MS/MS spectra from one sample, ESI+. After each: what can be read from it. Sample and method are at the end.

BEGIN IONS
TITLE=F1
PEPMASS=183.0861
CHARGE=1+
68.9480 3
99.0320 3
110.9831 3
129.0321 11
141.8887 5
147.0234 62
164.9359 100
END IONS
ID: Ion formula probably C6H15O6+. Much of the strong signal is not assigned to this ion. RT 15.9 min. CE 35.

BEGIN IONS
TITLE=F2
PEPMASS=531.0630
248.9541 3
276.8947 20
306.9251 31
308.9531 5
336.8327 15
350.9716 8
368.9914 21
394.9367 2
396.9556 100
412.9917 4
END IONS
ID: Reads as inorganic or metal-containing ion. RT 16.9 min. CE 35.

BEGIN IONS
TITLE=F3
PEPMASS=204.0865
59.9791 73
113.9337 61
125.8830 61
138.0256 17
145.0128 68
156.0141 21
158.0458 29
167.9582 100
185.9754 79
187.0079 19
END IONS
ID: Neutral losses: C2H6O to 158.0458, C3H9N to 145.0128. No formula scored well. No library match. RT 16.2 min. CE 35.

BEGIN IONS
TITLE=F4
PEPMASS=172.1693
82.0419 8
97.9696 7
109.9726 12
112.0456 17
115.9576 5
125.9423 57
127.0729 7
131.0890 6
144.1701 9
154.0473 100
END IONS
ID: Ion formula probably C10H22NO+. A better scan would help confirm this. Much of the strong signal is not assigned to this ion. RT 16.8 min. CE 35.

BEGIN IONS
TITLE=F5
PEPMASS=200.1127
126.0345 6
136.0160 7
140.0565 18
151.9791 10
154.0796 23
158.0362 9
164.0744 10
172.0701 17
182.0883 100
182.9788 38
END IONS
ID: Ion formula probably C6H18NO6+. This ion alone may not settle the call. Much of the strong signal is not assigned to this ion. RT 16.7 min. CE 35.

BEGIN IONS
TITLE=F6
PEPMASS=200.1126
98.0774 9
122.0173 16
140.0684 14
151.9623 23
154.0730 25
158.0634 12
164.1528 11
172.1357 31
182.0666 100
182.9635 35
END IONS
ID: Ion formula probably C6H18NO6+. This ion alone may not settle the call. Much of the strong signal is not assigned to this ion. RT 16.7 min. CE 35.

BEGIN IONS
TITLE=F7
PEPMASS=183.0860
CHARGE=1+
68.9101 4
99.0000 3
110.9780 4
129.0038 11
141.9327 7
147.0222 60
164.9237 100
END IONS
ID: Ion formula probably C6H15O6+. Much of the strong signal is not assigned to this ion. RT 16.5 min. CE 35.

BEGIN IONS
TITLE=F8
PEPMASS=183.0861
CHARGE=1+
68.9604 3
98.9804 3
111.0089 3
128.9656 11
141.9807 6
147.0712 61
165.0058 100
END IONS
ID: Ion formula probably C6H15O6+. A better scan would help confirm this. Much of the strong signal is not assigned to this ion. RT 16.4 min. CE 35.

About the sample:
Listed for the study as a whole: Petroselinum crispum, blank sample
Acquired on: LTQ-FT (Thermo Fisher Scientific)
This injection: treatment: greenhouse grown; organism: Petroselinum crispum; cultivar: Paramount
Title: LC-MS analysis of parsley
